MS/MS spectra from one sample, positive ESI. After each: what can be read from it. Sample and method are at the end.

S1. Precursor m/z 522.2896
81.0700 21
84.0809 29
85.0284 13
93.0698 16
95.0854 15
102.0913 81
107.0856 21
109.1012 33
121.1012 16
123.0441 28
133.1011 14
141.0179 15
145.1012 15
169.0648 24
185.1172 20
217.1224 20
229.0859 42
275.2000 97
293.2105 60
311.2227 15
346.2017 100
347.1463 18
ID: Ion formula C24H44NO11+; adduct and structure open. Class: Fatty Acyls. RT = 3.8 min.
Peak assignments: 81.0700 C6H9+ | 85.0284 C4H5O2+ | 93.0698 C7H9+ | 95.0854 C7H11+ | 107.0856 C8H11+ | 109.1012 C8H13+ | 121.1012 C9H13+ | 123.0441 C7H7O2+ | 133.1011 C10H13+ | 141.0179 C6H5O4+ | 145.1012 C11H13+ | 169.0648 C12H9O+ | 185.1172 C10H17O3+ | 217.1224 C14H17O2+ | 229.0859 C14H13O3+ | 275.2000 C18H27O2+ | 293.2105 C18H29O3+ | 311.2227 C18H31O4+

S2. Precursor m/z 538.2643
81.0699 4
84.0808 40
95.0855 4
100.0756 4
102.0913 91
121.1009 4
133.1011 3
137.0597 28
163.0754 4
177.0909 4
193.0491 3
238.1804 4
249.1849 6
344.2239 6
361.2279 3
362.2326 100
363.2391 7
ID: Best ion formula, uncertain: C27H40NO10+. RT = 4.0 min.
Peak assignments: 84.0808 C5H10N+ | 100.0756 C5H10NO+ | 102.0913 C5H12NO+ | 137.0597 C8H9O2+ | 163.0754 C10H11O2+ | 177.0909 C11H13O2+ | 249.1849 C16H25O2+ | 362.2326 C21H32NO4+ | 363.2391 C18H35O7+

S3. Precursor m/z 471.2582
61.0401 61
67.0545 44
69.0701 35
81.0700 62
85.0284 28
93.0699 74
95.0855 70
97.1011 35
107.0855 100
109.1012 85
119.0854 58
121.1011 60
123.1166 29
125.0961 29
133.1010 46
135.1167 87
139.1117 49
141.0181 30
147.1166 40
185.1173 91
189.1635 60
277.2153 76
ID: Best ion formula, uncertain: C24H39O9+. RT = 4.1 min.
Peak assignments: 67.0545 C5H7+ | 69.0701 C5H9+ | 81.0700 C6H9+ | 85.0284 C4H5O2+ | 93.0699 C7H9+ | 95.0855 C7H11+ | 97.1011 C7H13+ | 107.0855 C8H11+ | 109.1012 C8H13+ | 119.0854 C9H11+ | 121.1011 C9H13+ | 123.1166 C9H15+ | 125.0961 C8H13O+ | 133.1010 C10H13+ | 135.1167 C10H15+ | 139.1117 C9H15O+ | 141.0181 C6H5O4+ | 147.1166 C11H15+ | 185.1173 C10H17O3+ | 189.1635 C14H21+ | 277.2153 C18H29O2+

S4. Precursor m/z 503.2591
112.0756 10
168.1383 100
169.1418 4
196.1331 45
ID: Best ion formula, uncertain: C23H39N2O10+. Another ion of the same compound would help confirm this. RT = 3.9 min.
Peak assignments: 112.0756 C6H10NO+ | 168.1383 C10H18NO+ | 196.1331 C11H18NO2+

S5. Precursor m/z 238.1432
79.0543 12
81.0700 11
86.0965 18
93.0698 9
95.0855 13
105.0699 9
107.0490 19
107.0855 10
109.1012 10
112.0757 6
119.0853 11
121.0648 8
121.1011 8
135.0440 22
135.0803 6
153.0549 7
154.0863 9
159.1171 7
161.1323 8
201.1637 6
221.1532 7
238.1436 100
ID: C13H20NO3+; most likely C13H19NO3 as [M+H]+. No structure assigned. RT = 3.6 min.
Peak assignments: 79.0543 C6H7+ | 81.0700 C6H9+ | 86.0965 C5H12N+ | 93.0698 C7H9+ | 95.0855 C7H11+ | 105.0699 C8H9+ | 107.0490 C7H7O+ | 107.0855 C8H11+ | 109.1012 C8H13+ | 112.0757 C6H10NO+ | 119.0853 C9H11+ | 121.0648 C8H9O+ | 121.1011 C9H13+ | 135.0440 C8H7O2+ | 135.0803 C9H11O+ | 153.0549 C8H9O3+ loss of C5H11N | 154.0863 C8H12NO2+ loss of C5H8O | 159.1171 C12H15+ loss of CH5NO3 | 161.1323 C12H17+ loss of CH3NO3 | 238.1436 precursor

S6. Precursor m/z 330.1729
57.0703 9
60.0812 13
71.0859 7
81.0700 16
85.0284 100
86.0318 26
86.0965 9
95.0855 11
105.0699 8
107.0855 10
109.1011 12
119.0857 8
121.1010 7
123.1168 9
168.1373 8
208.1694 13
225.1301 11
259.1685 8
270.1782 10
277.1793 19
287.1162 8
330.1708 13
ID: Best ion formula, uncertain: C16H28NO4S+. RT = 4.5 min.
Peak assignments: 57.0703 C4H9+ | 60.0812 C3H10N+ | 71.0859 C5H11+ | 81.0700 C6H9+ | 85.0284 C4H5O2+ | 86.0965 C5H12N+ | 95.0855 C7H11+ | 105.0699 C8H9+ | 107.0855 C8H11+ | 109.1011 C8H13+ | 119.0857 C9H11+ | 121.1010 C9H13+ | 123.1168 C9H15+ | 168.1373 C10H18NO+ | 208.1694 C13H22NO+ | 225.1301 C13H21OS+ | 330.1708 precursor

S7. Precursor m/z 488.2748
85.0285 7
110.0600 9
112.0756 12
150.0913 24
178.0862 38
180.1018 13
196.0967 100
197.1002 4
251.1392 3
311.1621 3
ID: By mass alone: 150.0913 C9H12NO+, 112.0756 C6H10NO+, 110.0600 C6H8NO+, 85.0285 C4H5O2+. Ranked ion formulas (unconfirmed): C26H38N3O6+ (97% of fragment height). RT = 4.0 min

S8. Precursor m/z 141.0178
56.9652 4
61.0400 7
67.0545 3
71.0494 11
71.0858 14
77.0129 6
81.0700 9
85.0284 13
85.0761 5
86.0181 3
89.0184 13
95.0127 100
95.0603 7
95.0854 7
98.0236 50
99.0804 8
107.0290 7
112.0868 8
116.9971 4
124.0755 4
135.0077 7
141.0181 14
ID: Best ion formula, uncertain: C6H5O4+. May be an in-source fragment. RT = 3.2 min.
Peak assignments: 85.0284 C4H5O2+ loss of C2O2 | 95.0127 C5H3O2+ loss of CH2O2 | 141.0181 precursor

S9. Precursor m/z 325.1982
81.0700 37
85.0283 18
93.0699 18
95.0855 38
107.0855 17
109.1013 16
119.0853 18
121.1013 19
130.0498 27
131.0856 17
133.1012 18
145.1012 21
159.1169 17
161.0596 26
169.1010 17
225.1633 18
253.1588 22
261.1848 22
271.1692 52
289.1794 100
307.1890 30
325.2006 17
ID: Neutral losses: H2O to 307.1890. By mass alone: 169.1010 C13H13+, 159.1169 C12H15+, 145.1012 C11H13+, 133.1012 C10H13+, 131.0856 C10H11+, 121.1013 C9H13+, 119.0853 C9H11+, 109.1013 C8H13+, 107.0855 C8H11+, 95.0855 C7H11+, 93.0699 C7H9+, 85.0283 C4H5O2+, 81.0700 C6H9+. RT = 4.6 min

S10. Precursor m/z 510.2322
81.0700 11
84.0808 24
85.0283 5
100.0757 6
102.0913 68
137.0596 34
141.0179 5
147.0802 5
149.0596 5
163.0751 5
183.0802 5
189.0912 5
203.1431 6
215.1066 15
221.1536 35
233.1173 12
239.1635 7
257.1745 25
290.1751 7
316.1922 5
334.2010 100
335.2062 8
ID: C25H36NO10+; most likely C25H35NO10 as [M+H]+. No structure assigned. RT = 3.5 min.
Peak assignments: 81.0700 C6H9+ | 84.0808 C5H10N+ | 85.0283 C4H5O2+ | 100.0757 C5H10NO+ | 102.0913 C5H12NO+ | 137.0596 C8H9O2+ | 141.0179 C6H5O4+ | 147.0802 C10H11O+ | 149.0596 C9H9O2+ | 163.0751 C10H11O2+ | 183.0802 C13H11O+ | 189.0912 C12H13O2+ | 203.1431 C14H19O+ | 215.1066 C14H15O2+ | 221.1536 C14H21O2+ | 233.1173 C14H17O3+ | 239.1635 C14H23O3+ | 257.1745 C14H25O4+ | 290.1751 C17H24NO3+ | 334.2010 C19H28NO4+

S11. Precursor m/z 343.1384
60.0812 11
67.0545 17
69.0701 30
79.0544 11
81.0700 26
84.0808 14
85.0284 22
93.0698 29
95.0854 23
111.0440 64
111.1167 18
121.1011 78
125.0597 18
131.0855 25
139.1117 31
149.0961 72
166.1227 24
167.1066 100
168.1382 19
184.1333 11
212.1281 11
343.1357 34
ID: Neutral losses: C6H8O6 to 167.1066. By mass alone: 168.1382 C10H18NO+, 166.1227 C10H16NO+, 149.0961 C10H13O+, 139.1117 C9H15O+, 131.0855 C10H11+, 125.0597 C7H9O2+, 121.1011 C9H13+, 111.1167 C8H15+, 111.0440 C6H7O2+, 95.0854 C7H11+, 93.0698 C7H9+, 85.0284 C4H5O2+, 84.0808 C5H10N+, 81.0700 C6H9+, 79.0544 C6H7+, 69.0701 C5H9+, 67.0545 C5H7+, 60.0812 C3H10N+. Often a marker: 85.0284 (the acylcarnitine marker); isomers are possible. Ranked ion formulas (unconfirmed): C17H19N4O4+ (100% of fragment height). RT = 3.5 min

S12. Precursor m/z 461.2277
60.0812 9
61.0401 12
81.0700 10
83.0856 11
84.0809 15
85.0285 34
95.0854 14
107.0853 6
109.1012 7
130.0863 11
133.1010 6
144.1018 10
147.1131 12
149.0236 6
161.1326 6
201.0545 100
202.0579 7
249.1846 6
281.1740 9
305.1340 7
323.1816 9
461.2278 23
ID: Ranked ion formulas (unconfirmed): C24H33N2O7+ (100% of fragment height). Assuming C24H33N2O7+: main product ions: 323.1816 C13H27N2O7+, 305.1340 C12H21N2O7+, 281.1740 C16H25O4+, 249.1846 C16H25O2+, 201.0545 C12H9O3+, 161.1326 C12H17+, 149.0236 C8H5O3+, 147.1131 C6H15N2O2+, 144.1018 C7H14NO2+, 133.1010 C10H13+, 130.0863 C6H12NO2+, 109.1012 C8H13+, 107.0853 C8H11+, 95.0854 C7H11+, 85.0285 C4H5O2+, 84.0809 C5H10N+, 83.0856 C6H11+, 81.0700 C6H9+, 60.0812 C3H10N+. RT = 3.8 min

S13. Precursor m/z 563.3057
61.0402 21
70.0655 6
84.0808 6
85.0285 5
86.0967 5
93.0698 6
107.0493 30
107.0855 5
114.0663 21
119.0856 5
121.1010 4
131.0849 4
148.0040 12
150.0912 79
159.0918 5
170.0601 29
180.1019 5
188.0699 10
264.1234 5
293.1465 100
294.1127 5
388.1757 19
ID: By mass alone: 159.0918 C10H11N2+, 150.0912 C9H12NO+, 119.0856 C9H11+, 114.0663 C4H8N3O+, 107.0855 C8H11+, 107.0493 C7H7O+, 93.0698 C7H9+, 84.0808 C5H10N+, 70.0655 C4H8N+. RT = 3.2 min

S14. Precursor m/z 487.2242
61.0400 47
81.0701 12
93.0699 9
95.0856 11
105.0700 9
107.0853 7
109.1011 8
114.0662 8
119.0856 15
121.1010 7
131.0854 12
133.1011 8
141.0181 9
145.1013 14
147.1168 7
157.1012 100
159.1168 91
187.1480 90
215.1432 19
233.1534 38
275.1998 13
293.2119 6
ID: By mass alone: 159.1168 C12H15+, 157.1012 C12H13+, 147.1168 C11H15+, 145.1013 C11H13+, 133.1011 C10H13+, 131.0854 C10H11+, 121.1010 C9H13+, 119.0856 C9H11+, 114.0662 C4H8N3O+, 109.1011 C8H13+, 107.0853 C8H11+, 105.0700 C8H9+, 95.0856 C7H11+, 93.0699 C7H9+, 81.0701 C6H9+. Ranked ion formulas (unconfirmed): C17H35N4O12+ (100% of fragment height). RT = 3.8 min

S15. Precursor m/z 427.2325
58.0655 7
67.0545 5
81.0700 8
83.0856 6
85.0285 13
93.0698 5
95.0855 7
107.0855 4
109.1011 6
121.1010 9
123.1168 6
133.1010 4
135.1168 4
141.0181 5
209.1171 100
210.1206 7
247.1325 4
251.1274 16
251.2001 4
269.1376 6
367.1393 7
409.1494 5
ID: Best ion formula, uncertain: C22H35O8+. Another ion of the same compound would help confirm this. RT = 4.5 min.
Peak assignments: 67.0545 C5H7+ | 81.0700 C6H9+ | 83.0856 C6H11+ | 85.0285 C4H5O2+ | 93.0698 C7H9+ | 95.0855 C7H11+ | 107.0855 C8H11+ | 109.1011 C8H13+ | 121.1010 C9H13+ | 123.1168 C9H15+ | 133.1010 C10H13+ | 141.0181 C6H5O4+ | 209.1171 C12H17O3+ | 247.1325 C15H19O3+ | 251.1274 C14H19O4+ | 251.2001 C16H27O2+ | 269.1376 C14H21O5+

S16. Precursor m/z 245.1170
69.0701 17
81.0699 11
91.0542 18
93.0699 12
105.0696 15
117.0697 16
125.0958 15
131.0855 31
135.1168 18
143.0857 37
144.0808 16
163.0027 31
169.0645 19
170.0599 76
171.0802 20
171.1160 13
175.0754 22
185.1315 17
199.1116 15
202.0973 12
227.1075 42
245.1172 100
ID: Ion formula C15H17O3+; adduct and structure open. RT = 3.9 min.
Peak assignments: 69.0701 C5H9+ | 81.0699 C6H9+ | 91.0542 C7H7+ | 93.0699 C7H9+ | 105.0696 C8H9+ | 117.0697 C9H9+ | 125.0958 C8H13O+ | 131.0855 C10H11+ | 143.0857 C11H11+ | 169.0645 C12H9O+ loss of C3H8O2 | 171.0802 C12H11O+ loss of C3H6O2 | 171.1160 C13H15+ loss of C2H2O3 | 175.0754 C11H11O2+ loss of C4H6O | 199.1116 C14H15O+ loss of CH2O2 | 227.1075 C15H15O2+ loss of H2O | 245.1172 precursor

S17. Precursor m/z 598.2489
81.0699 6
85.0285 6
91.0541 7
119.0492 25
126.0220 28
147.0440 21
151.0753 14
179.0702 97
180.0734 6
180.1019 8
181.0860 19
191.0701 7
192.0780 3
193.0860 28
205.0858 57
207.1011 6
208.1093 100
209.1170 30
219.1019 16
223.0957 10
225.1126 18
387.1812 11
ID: C28H40NO13+; most likely C28H36O13 as [M+NH4]+. No structure assigned. RT = 4.3 min.
Peak assignments: 81.0699 C6H9+ | 85.0285 C4H5O2+ | 91.0541 C7H7+ | 119.0492 C8H7O+ | 147.0440 C9H7O2+ | 151.0753 C9H11O2+ | 179.0702 C10H11O3+ | 180.1019 C10H14NO2+ | 181.0860 C10H13O3+ | 191.0701 C11H11O3+ | 193.0860 C11H13O3+ | 205.0858 C12H13O3+ | 207.1011 C12H15O3+ | 208.1093 C12H16O3+• | 209.1170 C12H17O3+ | 219.1019 C13H15O3+ | 223.0957 C12H15O4+ | 225.1126 C12H17O4+ | 387.1812 C22H27O6+

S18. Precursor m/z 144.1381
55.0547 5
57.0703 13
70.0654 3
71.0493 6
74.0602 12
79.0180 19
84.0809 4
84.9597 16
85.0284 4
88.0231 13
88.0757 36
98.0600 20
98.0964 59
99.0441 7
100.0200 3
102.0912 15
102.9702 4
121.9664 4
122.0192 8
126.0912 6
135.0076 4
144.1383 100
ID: C8H18NO+; most likely C8H17NO as [M+H]+. No structure assigned. RT = 4.0 min.
Structure candidates for C8H17NO [M+H]+, most likely first: 10% Octanamide, CCCCCCCC(N)=O | 90% none of these
Peak assignments: 55.0547 C4H7+ loss of C4H11NO | 57.0703 C4H9+ loss of C4H9NO | 70.0654 C4H8N+ loss of C4H10O | 71.0493 C4H7O+ loss of C4H11N | 74.0602 C3H8NO+ loss of C5H10 | 84.0809 C5H10N+ loss of C3H8O | 88.0757 C4H10NO+ loss of C4H8 | 98.0964 C6H12N+ loss of C2H6O | 102.0912 C5H12NO+ loss of C3H6 | 144.1383 precursor

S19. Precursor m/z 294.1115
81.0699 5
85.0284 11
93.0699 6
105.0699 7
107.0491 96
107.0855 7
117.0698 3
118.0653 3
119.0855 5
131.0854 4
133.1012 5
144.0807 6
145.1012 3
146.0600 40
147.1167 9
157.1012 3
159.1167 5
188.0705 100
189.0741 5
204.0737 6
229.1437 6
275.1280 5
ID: Best ion formula, uncertain: C18H16NO3+. RT = 3.2 min.
Peak assignments: 81.0699 C6H9+ | 85.0284 C4H5O2+ | 93.0699 C7H9+ | 105.0699 C8H9+ | 107.0491 C7H7O+ | 107.0855 C8H11+ | 119.0855 C9H11+ | 131.0854 C10H11+ | 144.0807 C10H10N+ | 146.0600 C9H8NO+ | 188.0705 C11H10NO2+

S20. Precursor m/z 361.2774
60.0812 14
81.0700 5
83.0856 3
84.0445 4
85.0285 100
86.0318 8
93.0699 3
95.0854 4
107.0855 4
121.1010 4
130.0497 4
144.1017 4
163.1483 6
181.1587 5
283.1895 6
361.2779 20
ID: Best ion formula, uncertain: C19H38NO5+. The selected precursor is its M+1 isotope peak. RT = 3.9 min

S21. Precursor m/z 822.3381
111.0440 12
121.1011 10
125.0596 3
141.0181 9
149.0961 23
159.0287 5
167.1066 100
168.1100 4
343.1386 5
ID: By mass alone: 149.0961 C10H13O+, 121.1011 C9H13+, 111.0440 C6H7O2+. RT = 3.5 min

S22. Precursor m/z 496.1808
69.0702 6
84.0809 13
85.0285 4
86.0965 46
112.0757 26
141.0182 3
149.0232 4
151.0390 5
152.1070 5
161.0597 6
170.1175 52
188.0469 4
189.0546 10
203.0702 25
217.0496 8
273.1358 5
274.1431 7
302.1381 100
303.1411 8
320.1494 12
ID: Best ion formula, uncertain: C23H30NO11+. RT = 3.2 min.
Peak assignments: 69.0702 C5H9+ | 84.0809 C5H10N+ | 86.0965 C5H12N+ | 112.0757 C6H10NO+ | 149.0232 C8H5O3+ | 151.0390 C8H7O3+ | 152.1070 C9H14NO+ | 161.0597 C10H9O2+ | 170.1175 C9H16NO2+ | 189.0546 C11H9O3+ | 203.0702 C12H11O3+ | 217.0496 C12H9O4+ | 274.1431 C16H20NO3+ | 302.1381 C17H20NO4+ | 320.1494 C17H22NO5+

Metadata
Sample origin: Homo sapiens
MS platform: Q Exactive
Preparation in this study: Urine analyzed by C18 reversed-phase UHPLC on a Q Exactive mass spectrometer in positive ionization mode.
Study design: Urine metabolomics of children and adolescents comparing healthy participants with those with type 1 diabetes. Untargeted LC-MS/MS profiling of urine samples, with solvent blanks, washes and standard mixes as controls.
Sample: material: urine; clinical group: healthy; method: C18 RP-UHPLC positive mode, Q Exactive
Title: SEED Grants - - Urine
